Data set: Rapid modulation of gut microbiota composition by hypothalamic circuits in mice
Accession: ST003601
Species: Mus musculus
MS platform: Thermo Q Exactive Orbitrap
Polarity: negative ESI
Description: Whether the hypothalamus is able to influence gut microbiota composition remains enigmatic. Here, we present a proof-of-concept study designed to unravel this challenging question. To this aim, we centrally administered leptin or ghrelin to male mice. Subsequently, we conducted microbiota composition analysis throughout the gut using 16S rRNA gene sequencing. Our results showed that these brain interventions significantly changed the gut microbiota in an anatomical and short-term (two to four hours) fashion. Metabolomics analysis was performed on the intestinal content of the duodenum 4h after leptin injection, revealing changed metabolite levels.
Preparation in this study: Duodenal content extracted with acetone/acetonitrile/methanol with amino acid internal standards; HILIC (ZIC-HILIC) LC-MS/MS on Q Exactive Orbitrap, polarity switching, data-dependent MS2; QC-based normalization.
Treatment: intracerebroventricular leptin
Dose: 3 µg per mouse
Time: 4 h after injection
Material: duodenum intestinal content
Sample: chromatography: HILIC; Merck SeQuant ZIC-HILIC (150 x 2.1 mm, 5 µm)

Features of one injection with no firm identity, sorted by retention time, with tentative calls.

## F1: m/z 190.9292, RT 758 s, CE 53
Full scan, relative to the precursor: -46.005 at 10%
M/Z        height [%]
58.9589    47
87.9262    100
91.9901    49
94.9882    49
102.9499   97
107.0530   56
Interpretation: Reads as inorganic or metal-containing ion.

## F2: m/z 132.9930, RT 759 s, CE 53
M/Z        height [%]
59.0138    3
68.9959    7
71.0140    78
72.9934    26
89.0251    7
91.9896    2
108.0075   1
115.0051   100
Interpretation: By mass alone: 71.0140 C3H3O2-. No confident formula. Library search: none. The spectrum may be mixed.

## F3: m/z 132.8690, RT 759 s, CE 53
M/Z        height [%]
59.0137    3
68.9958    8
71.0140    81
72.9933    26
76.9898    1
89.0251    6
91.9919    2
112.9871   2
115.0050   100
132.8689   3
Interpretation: No confident formula. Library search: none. The spectrum may be mixed.

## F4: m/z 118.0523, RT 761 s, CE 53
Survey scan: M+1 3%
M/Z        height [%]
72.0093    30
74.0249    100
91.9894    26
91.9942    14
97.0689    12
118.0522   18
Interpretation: By mass alone: 74.0249 C2H4NO2-, 72.0093 C2H2NO2-. No confident formula. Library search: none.

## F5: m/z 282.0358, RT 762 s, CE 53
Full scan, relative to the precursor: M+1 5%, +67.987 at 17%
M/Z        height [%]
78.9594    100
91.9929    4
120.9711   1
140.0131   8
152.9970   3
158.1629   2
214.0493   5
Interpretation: [M-H+HCOONa]- of C5H14NO6P, probably glycerol-3-phosphoethanolamine, NCCOP(=O)(O)OCC(O)CO. Likely class: Glycerophospholipids. This ion alone may not settle the call.
Fragment ions: 78.9594 O3P- metaphosphate; 214.0493 C5H13NO6P- (CHNaO2 lost)

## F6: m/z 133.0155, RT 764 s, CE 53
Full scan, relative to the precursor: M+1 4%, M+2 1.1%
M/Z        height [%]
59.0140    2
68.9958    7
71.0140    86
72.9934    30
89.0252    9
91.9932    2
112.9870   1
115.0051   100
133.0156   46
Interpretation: Best ion formula, uncertain: C5HN4O-. A better scan would help confirm this.

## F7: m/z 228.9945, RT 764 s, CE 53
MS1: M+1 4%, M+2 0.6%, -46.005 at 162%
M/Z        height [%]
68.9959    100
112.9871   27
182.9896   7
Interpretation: Best ion formula, uncertain: C4H3F6O4-.
Fragment ions: 68.9959 CF3-; 182.9896 C3HF6O2- (CH2O2 lost)

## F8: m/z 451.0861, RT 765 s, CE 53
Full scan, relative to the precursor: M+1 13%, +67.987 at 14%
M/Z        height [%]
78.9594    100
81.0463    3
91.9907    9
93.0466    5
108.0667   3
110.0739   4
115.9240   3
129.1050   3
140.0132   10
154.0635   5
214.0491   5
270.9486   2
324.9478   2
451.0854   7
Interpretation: Best ion formula, uncertain: C10H26N2NaO12P2-. This ion alone may not settle the call.
Fragment ions: 78.9594 O3P-; 451.0854 C10H26N2NaO12P2- precursor

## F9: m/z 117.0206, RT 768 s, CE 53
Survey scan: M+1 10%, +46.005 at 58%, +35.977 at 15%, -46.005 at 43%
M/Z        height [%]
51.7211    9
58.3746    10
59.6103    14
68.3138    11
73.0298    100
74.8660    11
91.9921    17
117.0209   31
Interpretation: The ion is C5HN4-. This ion alone may not settle the call.

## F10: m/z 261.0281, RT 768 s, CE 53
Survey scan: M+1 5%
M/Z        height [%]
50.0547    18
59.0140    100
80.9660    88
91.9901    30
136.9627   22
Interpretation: Mass differences fit C6H12O6 to 80.9660. By mass alone: 59.0140 C2H3O2-. No confident formula. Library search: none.

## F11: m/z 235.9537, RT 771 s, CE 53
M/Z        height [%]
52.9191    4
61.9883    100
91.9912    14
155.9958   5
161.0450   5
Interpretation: Candidate ion formulas, none certain: C5H3ClN3O4S- (score 0.10, explains 68%). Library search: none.

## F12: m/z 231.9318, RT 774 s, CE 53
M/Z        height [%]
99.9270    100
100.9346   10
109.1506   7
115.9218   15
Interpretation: Reads as inorganic or metal-containing ion.

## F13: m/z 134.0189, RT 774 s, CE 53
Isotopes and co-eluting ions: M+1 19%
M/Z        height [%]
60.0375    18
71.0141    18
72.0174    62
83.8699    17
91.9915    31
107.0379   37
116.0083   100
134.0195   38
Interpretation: Best ion formula, uncertain: C5HN4O-. The selected precursor is its M+1 isotope peak.

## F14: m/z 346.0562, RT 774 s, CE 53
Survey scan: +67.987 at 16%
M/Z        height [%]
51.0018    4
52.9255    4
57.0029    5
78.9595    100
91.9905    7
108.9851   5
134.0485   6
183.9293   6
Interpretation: [M-H]- of C10H14N5O7P, probably adenosine 5'-monophosphate, Nc1ncnc2c1ncn2C1OC(COP(=O)(O)O)C(O)C1O. Likely class: Purine nucleotides.
Chance of each structure for C10H14N5O7P [M-H]-: adenosine 5'-monophosphate, Nc1ncnc2c1ncn2C1OC(COP(=O)(O)O)C(O)C1O: 0.81; other: 0.19
Fragment ions: 78.9595 O3P- metaphosphate

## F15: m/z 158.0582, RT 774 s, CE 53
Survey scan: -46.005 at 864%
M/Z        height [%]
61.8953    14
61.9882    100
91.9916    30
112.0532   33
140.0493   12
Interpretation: Best ion formula, uncertain: C3H13NO4P-.

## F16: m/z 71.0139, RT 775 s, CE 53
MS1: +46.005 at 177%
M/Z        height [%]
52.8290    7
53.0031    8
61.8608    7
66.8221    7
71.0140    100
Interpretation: Best ion formula, uncertain: C3H3O2-. Possibly formed in the source.

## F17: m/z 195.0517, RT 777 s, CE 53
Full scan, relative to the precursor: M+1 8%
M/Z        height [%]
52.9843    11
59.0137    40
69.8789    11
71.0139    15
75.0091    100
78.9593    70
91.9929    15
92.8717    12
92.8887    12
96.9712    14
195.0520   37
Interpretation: [M-H]- of C6H12O7; probably Gluconic acid, O=C(O)C(O)C(O)C(O)C(O)CO or a near isomer. Likely class: Organooxygen compounds.
Chance of each structure for C6H12O7 [M-H]-: Gluconic acid, O=C(O)C(O)C(O)C(O)C(O)CO: 0.84; other: 0.16
Fragment ions: 59.0137 C2H3O2-; 71.0139 C3H3O2-; 75.0091 C2H3O3-; 195.0520 C6H11O7- precursor

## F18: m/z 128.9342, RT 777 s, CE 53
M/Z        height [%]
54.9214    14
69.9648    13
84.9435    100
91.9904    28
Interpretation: Reads as inorganic or metal-containing ion. The spectrum may be mixed.

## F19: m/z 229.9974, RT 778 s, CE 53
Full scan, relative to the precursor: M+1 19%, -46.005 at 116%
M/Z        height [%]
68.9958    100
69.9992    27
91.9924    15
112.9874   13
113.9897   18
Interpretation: Best ion formula, uncertain: C4H3F6O4-. The selected precursor is its M+1 isotope peak.

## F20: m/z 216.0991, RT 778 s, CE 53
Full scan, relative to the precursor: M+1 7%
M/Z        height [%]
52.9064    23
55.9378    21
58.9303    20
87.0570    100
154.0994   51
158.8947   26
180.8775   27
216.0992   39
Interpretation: Tentatively Alanyl-l-glutamine, CC(N)C(=O)NC(CCC(N)=O)C(=O)O or a related isomer (C8H15N3O4, [M-H]-). Likely class: Carboxylic acids and derivatives.
Chance of each structure for C8H15N3O4 [M-H]-: Alanyl-l-glutamine, CC(N)C(=O)NC(CCC(N)=O)C(=O)O: 0.62; other: 0.38
Fragment ions: 87.0570 C3H7N2O-; 154.0994 C7H12N3O- (CH2O3 lost); 216.0992 C8H14N3O4- precursor

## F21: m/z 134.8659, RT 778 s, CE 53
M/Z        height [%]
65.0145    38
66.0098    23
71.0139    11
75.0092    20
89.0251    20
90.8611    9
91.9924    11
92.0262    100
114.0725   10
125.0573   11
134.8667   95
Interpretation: No confident formula. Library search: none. The spectrum may be mixed.

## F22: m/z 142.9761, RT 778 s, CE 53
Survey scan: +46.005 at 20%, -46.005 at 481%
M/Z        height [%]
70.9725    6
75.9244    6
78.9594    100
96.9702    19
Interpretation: Reads as inorganic or metal-containing ion.

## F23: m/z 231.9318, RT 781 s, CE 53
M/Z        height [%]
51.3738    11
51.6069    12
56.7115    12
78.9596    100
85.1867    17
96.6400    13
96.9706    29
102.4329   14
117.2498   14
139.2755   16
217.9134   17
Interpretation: Reads as inorganic or metal-containing ion. A better scan would help confirm this.

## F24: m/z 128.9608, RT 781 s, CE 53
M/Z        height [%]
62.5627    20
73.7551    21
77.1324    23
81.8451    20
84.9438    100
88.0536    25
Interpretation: Reads as inorganic or metal-containing ion. A better scan would help confirm this. The spectrum may be mixed.

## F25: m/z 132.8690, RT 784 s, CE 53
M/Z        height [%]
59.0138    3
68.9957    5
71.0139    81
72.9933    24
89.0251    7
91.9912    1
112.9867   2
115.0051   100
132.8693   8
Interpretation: No confident formula. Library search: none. The spectrum may be mixed.

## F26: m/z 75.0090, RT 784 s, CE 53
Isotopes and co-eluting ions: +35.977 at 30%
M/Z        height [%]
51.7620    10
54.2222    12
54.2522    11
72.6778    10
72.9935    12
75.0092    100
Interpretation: The ion is C2H3O3-. A better scan would help confirm this.

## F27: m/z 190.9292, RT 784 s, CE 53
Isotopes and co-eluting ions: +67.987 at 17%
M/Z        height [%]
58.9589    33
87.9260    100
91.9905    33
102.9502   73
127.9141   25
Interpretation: Reads as inorganic or metal-containing ion.

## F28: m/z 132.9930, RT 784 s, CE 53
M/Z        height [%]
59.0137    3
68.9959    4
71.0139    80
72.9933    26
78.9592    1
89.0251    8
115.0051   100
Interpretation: By mass alone: 71.0139 C3H3O2-. No confident formula. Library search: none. The spectrum may be mixed.

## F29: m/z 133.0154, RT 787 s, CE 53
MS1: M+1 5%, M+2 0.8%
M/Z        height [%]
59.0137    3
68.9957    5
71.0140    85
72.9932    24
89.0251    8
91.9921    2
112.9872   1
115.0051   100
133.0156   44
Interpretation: Best ion formula, uncertain: C5HN4O-. A better scan would help confirm this.
